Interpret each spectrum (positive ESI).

add_spectrum(Title="F1", PrecMz=388.2558, peakList=[(87.0450, 5, "C4H7O2+"), (89.0604, 72, "C4H9O2+"), (133.0870, 68, "C6H13O3+"), (134.0911, 9), (177.1125, 47, "C8H17O4+"), (178.1169, 5), (221.1369, 13), (283.1747, 12, "C12H27O7+ loss of C4H11NO2"), (327.2023, 9, "C14H31O8+ loss of C2H7NO"), (328.2008, 6), (371.2278, 100, "C16H35O9+ loss of NH3"), (372.2330, 15), (373.2408, 8), (388.2605, 6)])
Call: Likely Octaethylene glycol, OCCOCCOCCOCCOCCOCCOCCOCCO (C16H34O9, [M+NH4]+). Likely class: Organooxygen compounds. Observed at 117 s.
Chance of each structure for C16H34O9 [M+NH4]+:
- 0.89 Octaethylene glycol, OCCOCCOCCOCCOCCOCCOCCOCCO
- 0.11 something else

add_spectrum(Title="F2", PrecMz=371.2286, peakList=[(87.0435, 6, "C4H7O2+"), (89.0600, 66, "C4H9O2+"), (133.0869, 100, "C6H13O3+"), (134.0905, 7), (147.0698, 6), (149.1317, 4), (175.0952, 5), (177.1127, 33, "C8H17O4+ loss of C8H18O5"), (178.1159, 11), (221.1431, 4), (265.1675, 4), (283.1784, 4), (327.2012, 7, "C14H31O8+ loss of C2H4O"), (371.2237, 19)])
Call: Tentative composition C16H35O9+. A better scan would help confirm this. Observed at 117 s.

add_spectrum(Title="F3", PrecMz=371.2284, peakList=[(87.0464, 5), (89.0607, 100, "C4H9O2+"), (90.0644, 6), (111.0421, 5), (133.0859, 69, "C6H13O3+"), (134.0887, 7), (177.1155, 20), (177.1677, 6), (283.1735, 5), (327.2019, 8, "C14H31O8+ loss of C2H4O"), (369.3011, 5)])
Call: Tentative composition C16H35O9+. A better scan would help confirm this. Observed at 118 s.

add_spectrum(Title="F4", PrecMz=388.2549, peakList=[(89.0602, 71, "C4H9O2+"), (133.0874, 85), (177.1123, 55, "C8H17O4+"), (178.1151, 11), (221.1378, 9), (265.1627, 4), (283.1797, 7), (327.2029, 5, "C14H31O8+ loss of C2H7NO"), (371.2291, 100, "C16H35O9+ loss of NH3"), (372.2300, 21)])
Call: Likely Octaethylene glycol, OCCOCCOCCOCCOCCOCCOCCOCCO (C16H34O9, [M+NH4]+). A better scan would help confirm this. Observed at 119 s.
Chance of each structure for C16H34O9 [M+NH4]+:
- 0.77 Octaethylene glycol, OCCOCCOCCOCCOCCOCCOCCOCCO
- 0.23 something else

add_spectrum(Title="F5", PrecMz=371.2289, peakList=[(87.0434, 6, "C4H7O2+"), (89.0605, 100, "C4H9O2+"), (90.0628, 10), (95.0850, 6, "C7H11+"), (133.0862, 96, "C6H13O3+"), (134.0894, 4), (177.1121, 34, "C8H17O4+ loss of C8H18O5"), (221.1388, 7, "C10H21O5+ loss of C6H14O4"), (327.1911, 5), (371.2280, 20, "precursor")])
Call: Likely Octaethylene glycol, OCCOCCOCCOCCOCCOCCOCCOCCO (C16H34O9, [M+H]+). Observed at 119 s.
Chance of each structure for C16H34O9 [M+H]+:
- 0.88 Octaethylene glycol, OCCOCCOCCOCCOCCOCCOCCOCCO
- 0.12 something else

add_spectrum(Title="F6", PrecMz=388.2553, peakList=[(89.0605, 65, "C4H9O2+"), (107.0695, 8), (133.0862, 91, "C6H13O3+"), (134.0916, 7), (151.0995, 6), (177.1131, 50, "C8H17O4+"), (178.1155, 10), (195.1251, 5), (221.1443, 7), (239.1529, 9), (283.1760, 6, "C12H27O7+ loss of C4H11NO2"), (327.2063, 8), (371.2278, 100, "C16H35O9+ loss of NH3"), (372.2313, 18)])
Call: Likely Octaethylene glycol, OCCOCCOCCOCCOCCOCCOCCOCCO (C16H34O9, [M+NH4]+). Observed at 120 s.
Chance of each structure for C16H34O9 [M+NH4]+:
- 0.88 Octaethylene glycol, OCCOCCOCCOCCOCCOCCOCCOCCO
- 0.12 something else

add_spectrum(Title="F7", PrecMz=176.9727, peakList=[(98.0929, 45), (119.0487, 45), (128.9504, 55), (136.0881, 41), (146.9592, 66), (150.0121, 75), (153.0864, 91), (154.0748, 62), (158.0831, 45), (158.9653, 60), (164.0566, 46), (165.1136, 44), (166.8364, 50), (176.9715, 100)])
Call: Likely inorganic or metal-containing ion. A better scan would help confirm this. Observed at 122 s.

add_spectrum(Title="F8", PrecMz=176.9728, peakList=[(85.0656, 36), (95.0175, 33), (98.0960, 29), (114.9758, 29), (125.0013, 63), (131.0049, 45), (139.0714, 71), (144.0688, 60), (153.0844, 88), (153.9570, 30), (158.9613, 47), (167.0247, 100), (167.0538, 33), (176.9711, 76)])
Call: Likely inorganic or metal-containing ion. A better scan would help confirm this. Observed at 123 s.

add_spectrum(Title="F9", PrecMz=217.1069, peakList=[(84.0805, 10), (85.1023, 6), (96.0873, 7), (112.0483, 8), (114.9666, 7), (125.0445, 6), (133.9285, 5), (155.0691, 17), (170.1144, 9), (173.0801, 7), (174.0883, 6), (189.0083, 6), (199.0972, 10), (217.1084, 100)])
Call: Precursor loses H2O to 199.0972. Low-mass fragments fit 85.1023 C6H13+, 84.0805 C5H10N+. Observed at 123 s.

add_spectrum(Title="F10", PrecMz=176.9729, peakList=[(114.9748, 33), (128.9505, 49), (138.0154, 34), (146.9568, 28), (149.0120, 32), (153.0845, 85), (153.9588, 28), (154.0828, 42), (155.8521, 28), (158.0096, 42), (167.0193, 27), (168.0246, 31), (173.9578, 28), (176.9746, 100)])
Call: Likely inorganic or metal-containing ion. A better scan would help confirm this. Observed at 124 s.

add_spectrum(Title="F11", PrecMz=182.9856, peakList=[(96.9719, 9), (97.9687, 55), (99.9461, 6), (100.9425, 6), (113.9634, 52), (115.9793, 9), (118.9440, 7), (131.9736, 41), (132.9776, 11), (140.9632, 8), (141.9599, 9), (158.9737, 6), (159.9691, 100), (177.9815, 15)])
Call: Likely inorganic or metal-containing ion. Observed at 125 s.

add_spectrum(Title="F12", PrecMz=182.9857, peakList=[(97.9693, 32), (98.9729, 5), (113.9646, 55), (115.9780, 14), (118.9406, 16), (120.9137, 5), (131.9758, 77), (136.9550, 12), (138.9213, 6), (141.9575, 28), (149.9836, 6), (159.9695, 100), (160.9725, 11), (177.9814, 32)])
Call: Likely inorganic or metal-containing ion. Observed at 127 s.

add_spectrum(Title="F13", PrecMz=432.2807, peakList=[(86.0688, 8), (89.0602, 57, "C4H9O2+"), (133.0874, 100), (134.0903, 14), (143.9911, 9), (146.0619, 9), (175.0995, 12, "C11H13NO+•"), (177.1129, 82, "C8H17O4+"), (265.1673, 7), (284.1179, 9), (328.2107, 7), (346.1767, 7), (371.2328, 16), (415.2530, 96, "C18H39O10+ loss of NH3")])
Call: The ion is C18H42NO10+. Likely class: Organooxygen compounds. Observed at 128 s.

add_spectrum(Title="F14", PrecMz=432.2810, peakList=[(86.0967, 7), (89.0596, 60, "C4H9O2+"), (107.0723, 8), (133.0869, 100, "C6H13O3+"), (175.0991, 8), (177.1123, 44, "C8H17O4+"), (178.1234, 15, "C11H16NO+"), (221.1359, 8), (283.1847, 8), (371.2261, 26), (415.2540, 98, "C18H39O10+ loss of NH3"), (416.2606, 8), (430.2355, 6), (432.2874, 13)])
Call: Likely Nonaethylene glycol, OCCOCCOCCOCCOCCOCCOCCOCCOCCO (C18H38O10, [M+NH4]+). Likely class: Organooxygen compounds. Observed at 129 s.
Chance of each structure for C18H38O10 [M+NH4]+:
- 0.82 Nonaethylene glycol, OCCOCCOCCOCCOCCOCCOCCOCCOCCO
- 0.18 something else

add_spectrum(Title="F15", PrecMz=432.2819, peakList=[(89.0608, 76, "C4H9O2+"), (90.0619, 5), (133.0863, 100, "C6H13O3+"), (134.0905, 8), (177.1120, 42, "C8H17O4+"), (220.1408, 6), (221.1383, 19, "C10H21O5+"), (283.1742, 11), (301.1565, 5), (327.2004, 11), (371.2351, 8), (415.2536, 79, "C18H39O10+ loss of NH3"), (416.2582, 13), (432.2848, 14, "precursor")])
Call: Likely Nonaethylene glycol, OCCOCCOCCOCCOCCOCCOCCOCCOCCO (C18H38O10, [M+NH4]+). Observed at 131 s.
Chance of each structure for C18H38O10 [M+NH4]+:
- 0.83 Nonaethylene glycol, OCCOCCOCCOCCOCCOCCOCCOCCOCCO
- 0.17 something else

add_spectrum(Title="F16", PrecMz=432.2807, peakList=[(87.0436, 15, "C4H7O2+"), (89.0599, 81, "C4H9O2+"), (91.0640, 6), (107.0704, 4, "C4H11O3+"), (133.0861, 100, "C6H13O3+"), (176.1028, 4), (177.1131, 57, "C8H17O4+"), (221.1407, 12, "C13H19NO2+•"), (327.2021, 9, "C14H31O8+ loss of C4H11NO2"), (371.2245, 8), (415.2534, 78, "C18H39O10+ loss of NH3"), (416.2575, 13), (432.2791, 6, "precursor")])
Call: Likely Nonaethylene glycol, OCCOCCOCCOCCOCCOCCOCCOCCOCCO (C18H38O10, [M+NH4]+). Observed at 132 s.
Chance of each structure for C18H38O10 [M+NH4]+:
- 0.85 Nonaethylene glycol, OCCOCCOCCOCCOCCOCCOCCOCCOCCO
- 0.15 something else

add_spectrum(Title="F17", PrecMz=415.2543, peakList=[(89.0601, 100, "C4H9O2+"), (90.0629, 8), (119.0837, 5), (133.0871, 74, "C6H13O3+"), (135.0945, 5), (177.1131, 36, "C8H17O4+"), (178.1091, 7), (221.1444, 4), (239.1467, 6), (279.1387, 5), (371.2299, 17, "C16H35O9+ loss of C2H4O"), (372.2300, 6), (413.1914, 4), (415.2540, 10, "precursor")])
Call: Likely Nonaethylene glycol, OCCOCCOCCOCCOCCOCCOCCOCCOCCO (C18H38O10, [M+H]+). A better scan would help confirm this. Observed at 132 s.
Chance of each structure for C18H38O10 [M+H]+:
- 0.90 Nonaethylene glycol, OCCOCCOCCOCCOCCOCCOCCOCCOCCO
- 0.10 something else

add_spectrum(Title="F18", PrecMz=432.2811, peakList=[(89.0598, 82, "C4H9O2+"), (131.0725, 4), (133.0872, 100, "C6H13O3+"), (134.0890, 6), (177.1127, 45, "C8H17O4+"), (221.1380, 19, "C10H21O5+"), (265.1627, 8), (283.1735, 7), (327.2004, 7), (371.2272, 17, "C16H35O9+ loss of C2H7NO"), (415.2516, 83), (416.2580, 17), (432.2801, 12, "precursor")])
Call: Likely Nonaethylene glycol, OCCOCCOCCOCCOCCOCCOCCOCCOCCO (C18H38O10, [M+NH4]+). Likely class: Organooxygen compounds. Observed at 133 s.
Chance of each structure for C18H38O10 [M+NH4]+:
- 0.85 Nonaethylene glycol, OCCOCCOCCOCCOCCOCCOCCOCCOCCO
- 0.15 something else

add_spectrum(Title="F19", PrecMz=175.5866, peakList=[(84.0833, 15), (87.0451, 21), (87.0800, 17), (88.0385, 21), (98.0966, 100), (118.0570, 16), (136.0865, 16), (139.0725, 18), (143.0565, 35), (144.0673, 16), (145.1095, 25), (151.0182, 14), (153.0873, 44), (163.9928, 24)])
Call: Unknown. Observed at 134 s.

add_spectrum(Title="F20", PrecMz=459.2808, peakList=[(87.0460, 5), (89.0599, 100, "C4H9O2+"), (90.0632, 5), (107.0717, 5), (131.0709, 5, "C6H11O3+"), (133.0865, 77, "C6H13O3+"), (134.0859, 6), (177.1121, 47, "C8H17O4+"), (221.1418, 8), (339.2222, 5), (415.2445, 8), (459.2802, 7, "precursor")])
Call: Likely decaethylene glycol, OCCOCCOCCOCCOCCOCCOCCOCCOCCOCCO (C20H42O11, [M+H]+). Observed at 134 s.
Chance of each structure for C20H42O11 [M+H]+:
- 0.87 decaethylene glycol, OCCOCCOCCOCCOCCOCCOCCOCCOCCOCCO
- 0.13 something else

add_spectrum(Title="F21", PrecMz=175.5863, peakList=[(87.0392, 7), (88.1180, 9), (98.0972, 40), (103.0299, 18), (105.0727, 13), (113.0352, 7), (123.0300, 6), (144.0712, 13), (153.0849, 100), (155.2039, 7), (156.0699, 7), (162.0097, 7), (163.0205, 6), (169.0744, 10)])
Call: Not annotated. Observed at 135 s.

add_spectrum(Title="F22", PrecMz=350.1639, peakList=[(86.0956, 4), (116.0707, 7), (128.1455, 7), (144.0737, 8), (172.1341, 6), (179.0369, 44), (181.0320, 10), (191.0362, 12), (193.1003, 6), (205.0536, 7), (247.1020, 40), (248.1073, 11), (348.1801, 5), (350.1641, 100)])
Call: C18H25ClN3O2+; most likely C18H24ClN3O2 as [M+H]+. No structure assigned. Observed at 135 s.

add_spectrum(Title="F23", PrecMz=432.2810, peakList=[(89.0601, 78, "C4H9O2+"), (107.0709, 5, "C4H11O3+"), (133.0864, 100, "C6H13O3+"), (134.0898, 5), (177.1125, 52, "C8H17O4+"), (221.1390, 14, "C10H21O5+"), (283.1761, 4, "C12H27O7+ loss of C6H15NO3"), (327.2024, 6, "C14H31O8+ loss of C4H11NO2"), (371.2252, 7), (415.2551, 90, "C18H39O10+ loss of NH3"), (416.2570, 14), (432.2796, 8, "precursor")])
Call: Likely Nonaethylene glycol, OCCOCCOCCOCCOCCOCCOCCOCCOCCO (C18H38O10, [M+NH4]+). Observed at 137 s.
Chance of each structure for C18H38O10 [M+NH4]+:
- 0.86 Nonaethylene glycol, OCCOCCOCCOCCOCCOCCOCCOCCOCCO
- 0.14 something else

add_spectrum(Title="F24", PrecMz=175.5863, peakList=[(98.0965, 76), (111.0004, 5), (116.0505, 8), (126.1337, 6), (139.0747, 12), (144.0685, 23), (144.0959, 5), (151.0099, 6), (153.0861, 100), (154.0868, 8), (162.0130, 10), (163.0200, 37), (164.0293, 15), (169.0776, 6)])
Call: Unassigned. Observed at 138 s.

add_spectrum(Title="F25", PrecMz=432.2811, peakList=[(89.0602, 80, "C4H9O2+"), (133.0866, 100, "C6H13O3+"), (134.0902, 7), (177.1129, 58, "C8H17O4+"), (221.1388, 15, "C10H21O5+"), (265.1653, 5), (283.1754, 5, "C12H27O7+ loss of C6H15NO3"), (327.2021, 7, "C14H31O8+ loss of C4H11NO2"), (371.2279, 8, "C16H35O9+ loss of C2H7NO"), (415.2547, 100, "C18H39O10+ loss of NH3"), (416.2578, 20), (432.2804, 8, "precursor")])
Call: Likely Nonaethylene glycol, OCCOCCOCCOCCOCCOCCOCCOCCOCCO (C18H38O10, [M+NH4]+). Likely class: Organooxygen compounds. Observed at 139 s.
Chance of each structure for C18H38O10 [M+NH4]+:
- 0.86 Nonaethylene glycol, OCCOCCOCCOCCOCCOCCOCCOCCOCCO
- 0.14 something else

add_spectrum(Title="F26", PrecMz=547.3330, peakList=[(87.0444, 8, "C4H7O2+"), (89.0603, 95, "C4H9O2+"), (107.0698, 4, "C4H11O3+"), (131.0698, 5, "C6H11O3+"), (133.0864, 100, "C6H13O3+"), (134.0914, 5), (175.0977, 4, "C8H15O4+"), (177.1130, 47, "C8H17O4+"), (221.1388, 9, "C10H21O5+"), (503.3058, 5, "C22H47O12+ loss of C2H4O"), (547.3326, 10, "precursor")])
Call: Likely dodecaethylene glycol, OCCOCCOCCOCCOCCOCCOCCOCCOCCOCCOCCOCCO (C24H50O13, [M+H]+). Likely class: Organooxygen compounds. Observed at 145 s.
Chance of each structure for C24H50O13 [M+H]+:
- 0.70 dodecaethylene glycol, OCCOCCOCCOCCOCCOCCOCCOCCOCCOCCOCCOCCO
- 0.30 something else

add_spectrum(Title="F27", PrecMz=547.3328, peakList=[(87.0446, 11, "C4H7O2+"), (89.0602, 96, "C4H9O2+"), (107.0708, 6, "C4H11O3+"), (131.0715, 7, "C6H11O3+"), (133.0865, 100, "C6H13O3+"), (134.0901, 6), (177.1126, 40, "C8H17O4+"), (221.1380, 11, "C10H21O5+"), (503.3046, 5), (547.3345, 12, "precursor")])
Call: Likely dodecaethylene glycol, OCCOCCOCCOCCOCCOCCOCCOCCOCCOCCOCCOCCO (C24H50O13, [M+H]+). Likely class: Organooxygen compounds. Observed at 146 s.
Chance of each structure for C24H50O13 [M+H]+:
- 0.70 dodecaethylene glycol, OCCOCCOCCOCCOCCOCCOCCOCCOCCOCCOCCOCCO
- 0.30 something else

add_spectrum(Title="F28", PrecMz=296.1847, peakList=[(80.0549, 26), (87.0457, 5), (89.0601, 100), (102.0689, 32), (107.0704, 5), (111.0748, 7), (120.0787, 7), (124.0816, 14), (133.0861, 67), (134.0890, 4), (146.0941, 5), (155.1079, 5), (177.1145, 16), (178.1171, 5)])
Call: Low-mass fragments fit 155.1079 C9H15O2+, 107.0704 C4H11O3+, 89.0601 C4H9O2+. Observed at 150 s.

add_spectrum(Title="F29", PrecMz=635.3852, peakList=[(87.0443, 15, "C4H7O2+"), (89.0603, 89, "C4H9O2+"), (107.0706, 5, "C4H11O3+"), (131.0709, 7, "C6H11O3+"), (133.0865, 100, "C6H13O3+"), (134.0899, 5), (175.0968, 7, "C8H15O4+"), (177.1131, 45, "C8H17O4+"), (178.1166, 4), (221.1389, 12, "C10H21O5+"), (265.1658, 5, "C12H25O6+"), (635.3851, 15, "precursor")])
Call: Likely HO-PEG14-OH, OCCOCCOCCOCCOCCOCCOCCOCCOCCOCCOCCOCCOCCOCCO (C28H58O15, [M+H]+). Observed at 151 s.
Chance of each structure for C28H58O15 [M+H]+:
- 0.81 HO-PEG14-OH, OCCOCCOCCOCCOCCOCCOCCOCCOCCOCCOCCOCCOCCOCCO
- 0.19 something else

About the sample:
Source: Homo sapiens
Instrument: maXis
Extract: 90% ethanol
Material: feces (swab extract)
Dataset: AMG 500 09202016
